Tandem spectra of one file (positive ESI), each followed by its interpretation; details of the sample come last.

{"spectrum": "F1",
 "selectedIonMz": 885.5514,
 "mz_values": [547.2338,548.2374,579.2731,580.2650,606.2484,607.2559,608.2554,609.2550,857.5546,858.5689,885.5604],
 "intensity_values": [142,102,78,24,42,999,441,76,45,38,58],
 "assignment": ["C33H31N4O4+","","","","","C35H35N4O6+","","","","","C55H73N4O6+ precursor"]}
Interpretation: Likely formula C55H72N4O6 ([M+H]+, ion C55H73N4O6+). Class: Tetrapyrroles and derivatives. Confidence 0.89. RT = 9.5 min.
Structure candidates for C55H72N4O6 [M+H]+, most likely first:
- C=CC1=C(C)C2=NC1=CC1=NC(=C(CC)C1=CO)C=c1[nH]c3c(c1C)C(=O)C(C(=O)OC)C=3C1=NC(=C2)C(C)C1CCC(=O)OCC=C(C)CCCC(C)CCCC(C)CCCC(C)C (0.30)
- C=CC1=C(C)C2=NC1=CC1=NC(=CC3=NC4=C(C5=NC(=C2)C(C)C5CCC(=O)OCC=C(C)CCCC(C)CCCC(C)CCCC(C)C)C(O)(C(=O)OC)C(=O)C4=C3C)C(CC)=C1C (0.07)
- C=CC1=C2C=C3N=C(C=c4[nH]c5c(c4C)C(=O)C(C(=O)OC)C=5C4=NC(=CC(=N2)C1=CO)C(C)C4CCC(=O)OCC=C(C)CCCC(C)CCCC(C)CCCC(C)C)C(CC)=C3C (0.04)
- not listed (0.59)

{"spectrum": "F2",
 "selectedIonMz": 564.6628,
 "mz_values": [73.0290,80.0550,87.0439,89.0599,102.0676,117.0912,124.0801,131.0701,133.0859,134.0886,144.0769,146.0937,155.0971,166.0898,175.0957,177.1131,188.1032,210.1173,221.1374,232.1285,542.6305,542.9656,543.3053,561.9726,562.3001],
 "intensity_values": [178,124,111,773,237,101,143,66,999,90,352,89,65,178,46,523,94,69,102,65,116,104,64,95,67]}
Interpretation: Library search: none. No confident formula. By mass alone: 144.0769 C5H10N3O2+, 133.0859 C6H13O3+, 131.0701 C6H11O3+, 117.0912 C6H13O2+, 89.0599 C4H9O2+, 87.0439 C4H7O2+. RT = 3.0 min

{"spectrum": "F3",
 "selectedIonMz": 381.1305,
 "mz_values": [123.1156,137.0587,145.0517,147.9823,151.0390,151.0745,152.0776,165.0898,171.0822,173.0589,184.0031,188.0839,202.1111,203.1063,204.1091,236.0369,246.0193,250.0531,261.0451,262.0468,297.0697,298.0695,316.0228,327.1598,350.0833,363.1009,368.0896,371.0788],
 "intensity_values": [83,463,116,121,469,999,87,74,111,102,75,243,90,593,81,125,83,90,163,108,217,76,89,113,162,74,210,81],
 "assignment": ["","","","","C8H7O3+","C9H11O2+","","","","C11H9O2+","","C12H12O2+•","","C13H15O2+ (loss of C7H7NaO4)","","","","","","C13H10O6+•","","","","","","","",""]}
Interpretation: Best ion formula, uncertain: C20H22NaO6+. This ion alone may not settle the call. Confidence 0.80. RT = 3.1 min

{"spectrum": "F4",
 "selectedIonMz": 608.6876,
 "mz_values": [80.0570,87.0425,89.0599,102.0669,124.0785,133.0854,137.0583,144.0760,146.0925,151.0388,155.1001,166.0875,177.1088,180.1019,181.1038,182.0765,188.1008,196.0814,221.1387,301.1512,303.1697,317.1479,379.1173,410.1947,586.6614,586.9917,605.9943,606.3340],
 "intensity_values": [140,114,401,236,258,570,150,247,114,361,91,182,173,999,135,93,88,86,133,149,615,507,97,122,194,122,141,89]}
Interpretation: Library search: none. No confident formula. By mass alone: 146.0925 C5H12N3O2+, 89.0599 C4H9O2+. RT = 3.0 min

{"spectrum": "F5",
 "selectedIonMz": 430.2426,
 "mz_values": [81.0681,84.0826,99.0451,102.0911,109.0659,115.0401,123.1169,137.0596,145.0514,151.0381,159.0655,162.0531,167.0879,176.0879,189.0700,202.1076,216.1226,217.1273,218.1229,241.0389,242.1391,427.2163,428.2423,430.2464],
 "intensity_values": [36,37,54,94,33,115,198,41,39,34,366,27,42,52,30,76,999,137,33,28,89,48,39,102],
 "assignment": ["","","","C5H12NO+","","","C9H15+","C8H9O2+","","","C7H11O4+","","","","","C9H16NO4+","C10H18NO4+","","","","C12H20NO4+ (loss of C9H16O4)","","",""]}
Interpretation: [M+H]+ of C21H35NO8, probably COC(=O)CCC(=O)OCCN1C(C)(C)CC(OC(=O)CCC(=O)OC)CC1(C)C. Confidence 0.77. RT = 2.7 min.
Structure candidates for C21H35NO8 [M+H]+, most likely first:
- COC(=O)CCC(=O)OCCN1C(C)(C)CC(OC(=O)CCC(=O)OC)CC1(C)C (0.77)
- not listed (0.23)
